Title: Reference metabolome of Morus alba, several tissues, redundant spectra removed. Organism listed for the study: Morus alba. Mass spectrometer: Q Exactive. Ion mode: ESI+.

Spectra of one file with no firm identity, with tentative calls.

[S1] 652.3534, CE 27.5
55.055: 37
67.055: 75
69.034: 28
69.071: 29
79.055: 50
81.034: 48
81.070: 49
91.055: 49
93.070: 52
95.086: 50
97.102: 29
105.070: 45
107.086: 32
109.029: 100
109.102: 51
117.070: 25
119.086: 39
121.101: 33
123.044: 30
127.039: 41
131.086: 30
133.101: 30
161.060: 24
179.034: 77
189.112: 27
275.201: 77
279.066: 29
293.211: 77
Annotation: Low-mass fragments fit 109.102 C8H13+, 109.029 C6H5O2+, 93.070 C7H9+. No confident formula. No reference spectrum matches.

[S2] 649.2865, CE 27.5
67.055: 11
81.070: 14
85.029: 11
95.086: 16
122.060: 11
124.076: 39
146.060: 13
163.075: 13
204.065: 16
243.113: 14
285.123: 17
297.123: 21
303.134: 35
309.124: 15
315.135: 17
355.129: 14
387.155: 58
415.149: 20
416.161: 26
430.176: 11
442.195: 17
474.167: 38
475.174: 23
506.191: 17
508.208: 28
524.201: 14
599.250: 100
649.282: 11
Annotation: Low-mass fragments fit 124.076 C7H10NO+, 95.086 C7H11+, 81.070 C6H9+. No confident formula. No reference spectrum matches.

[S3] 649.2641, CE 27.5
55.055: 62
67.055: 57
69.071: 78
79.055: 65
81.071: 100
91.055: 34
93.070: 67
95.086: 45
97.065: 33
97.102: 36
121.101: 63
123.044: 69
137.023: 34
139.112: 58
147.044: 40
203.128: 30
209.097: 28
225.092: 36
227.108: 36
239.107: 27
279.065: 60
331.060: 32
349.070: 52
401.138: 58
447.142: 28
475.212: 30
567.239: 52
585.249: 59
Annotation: Losses from the precursor: CH2O2 + H2O to 585.249. Peaks explained: 123.044 C7H7O2+, 121.101 C9H13+, 93.070 C7H9+, 81.071 C6H9+, 79.055 C6H7+, 69.071 C5H9+. Best ion formula, uncertain: C36H41O11+.

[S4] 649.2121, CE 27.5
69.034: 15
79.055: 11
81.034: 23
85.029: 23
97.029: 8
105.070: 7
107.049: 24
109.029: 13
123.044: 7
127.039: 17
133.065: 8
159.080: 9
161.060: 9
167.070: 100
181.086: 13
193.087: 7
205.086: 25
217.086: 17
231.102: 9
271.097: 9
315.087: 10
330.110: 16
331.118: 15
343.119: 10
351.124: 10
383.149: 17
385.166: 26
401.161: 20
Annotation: Best ion formula, uncertain: C31H37O15+.

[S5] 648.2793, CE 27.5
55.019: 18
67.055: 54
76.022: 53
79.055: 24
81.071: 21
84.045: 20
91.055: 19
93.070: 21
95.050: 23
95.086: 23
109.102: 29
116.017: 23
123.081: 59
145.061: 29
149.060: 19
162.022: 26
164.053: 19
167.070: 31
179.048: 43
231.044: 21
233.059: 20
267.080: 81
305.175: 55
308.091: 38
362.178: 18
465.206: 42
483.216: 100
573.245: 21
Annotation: Low-mass fragments fit 145.061 C5H9N2O3+, 123.081 C8H11O+, 109.102 C8H13+. No confident formula. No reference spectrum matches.

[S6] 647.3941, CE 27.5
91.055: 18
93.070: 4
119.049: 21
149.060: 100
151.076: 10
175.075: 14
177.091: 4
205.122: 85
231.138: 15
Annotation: Low-mass fragments fit 151.076 C9H11O2+, 91.055 C7H7+. Tentative formulas, best first: C40H55O7+ 0.79. If right, neutral C40H54O7, [M+H]+. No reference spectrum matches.

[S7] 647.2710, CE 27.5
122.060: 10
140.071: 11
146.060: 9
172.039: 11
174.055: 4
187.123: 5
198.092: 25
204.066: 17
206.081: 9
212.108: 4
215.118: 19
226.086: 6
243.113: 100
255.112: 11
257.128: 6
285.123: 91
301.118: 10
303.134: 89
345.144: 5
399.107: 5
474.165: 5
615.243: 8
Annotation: Best ion formula, uncertain: C34H39N4O9+.

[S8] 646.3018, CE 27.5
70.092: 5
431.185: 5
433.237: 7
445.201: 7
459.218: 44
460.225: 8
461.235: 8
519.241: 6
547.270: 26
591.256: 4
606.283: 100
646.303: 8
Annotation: Tentative formulas, best first: C29H50N3O9P2+ 0.09. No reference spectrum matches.

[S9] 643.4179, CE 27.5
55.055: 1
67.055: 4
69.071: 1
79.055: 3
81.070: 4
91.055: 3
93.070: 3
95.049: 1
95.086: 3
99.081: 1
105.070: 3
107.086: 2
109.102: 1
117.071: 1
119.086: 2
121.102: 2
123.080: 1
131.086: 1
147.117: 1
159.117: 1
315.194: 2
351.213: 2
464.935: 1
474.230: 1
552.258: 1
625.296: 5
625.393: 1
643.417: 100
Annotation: Best ion formula, uncertain: C36H60NaO8+.

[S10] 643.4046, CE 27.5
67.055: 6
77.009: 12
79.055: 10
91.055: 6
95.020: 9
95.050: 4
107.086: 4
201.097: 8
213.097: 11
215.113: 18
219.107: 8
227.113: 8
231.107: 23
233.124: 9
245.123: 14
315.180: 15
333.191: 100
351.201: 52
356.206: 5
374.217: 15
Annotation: Low-mass fragments fit 91.055 C7H7+, 79.055 C6H7+. No confident formula. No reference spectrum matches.

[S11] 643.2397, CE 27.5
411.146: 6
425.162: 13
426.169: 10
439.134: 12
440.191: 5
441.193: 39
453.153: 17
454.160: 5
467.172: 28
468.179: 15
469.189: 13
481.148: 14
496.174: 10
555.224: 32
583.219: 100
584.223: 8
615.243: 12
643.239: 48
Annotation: Losses from the precursor: C2H4O2 to 583.219. Ion C34H35N4O9+, likely [M+H]+ of C34H34N4O9; structure open.

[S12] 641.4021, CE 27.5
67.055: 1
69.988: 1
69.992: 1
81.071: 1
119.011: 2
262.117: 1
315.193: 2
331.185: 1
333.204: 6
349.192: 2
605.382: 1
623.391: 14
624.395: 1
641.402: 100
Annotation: Ion C36H58NaO8+, likely [M+Na]+ of C36H58O8; structure open.

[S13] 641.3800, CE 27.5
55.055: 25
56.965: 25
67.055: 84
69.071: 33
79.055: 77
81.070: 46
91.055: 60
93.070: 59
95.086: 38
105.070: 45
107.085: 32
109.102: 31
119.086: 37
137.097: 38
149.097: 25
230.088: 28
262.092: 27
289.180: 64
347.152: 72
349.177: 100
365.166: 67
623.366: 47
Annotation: Low-mass fragments fit 93.070 C7H9+, 91.055 C7H7+, 67.055 C5H7+. No confident formula. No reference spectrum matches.

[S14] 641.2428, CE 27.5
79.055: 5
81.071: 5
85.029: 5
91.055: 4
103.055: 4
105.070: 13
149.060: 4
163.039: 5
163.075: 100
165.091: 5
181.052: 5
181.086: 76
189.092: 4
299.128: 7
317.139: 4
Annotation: Tentative formulas, best first: C30H41O15+ 0.56. If right, neutral C30H40O15, [M+H]+. If C30H41O15+: fragment formulas: 181.086 C10H13O3+, 163.075 C10H11O2+, 105.070 C8H9+. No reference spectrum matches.

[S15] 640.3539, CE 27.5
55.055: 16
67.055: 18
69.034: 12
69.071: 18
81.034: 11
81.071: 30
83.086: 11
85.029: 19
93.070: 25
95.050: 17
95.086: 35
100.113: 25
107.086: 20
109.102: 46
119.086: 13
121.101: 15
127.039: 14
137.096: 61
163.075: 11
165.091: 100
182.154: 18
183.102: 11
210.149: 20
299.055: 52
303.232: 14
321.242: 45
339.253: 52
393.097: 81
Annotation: Best ion formula, uncertain: C29H54NO14+. The call may need more than this one scan.
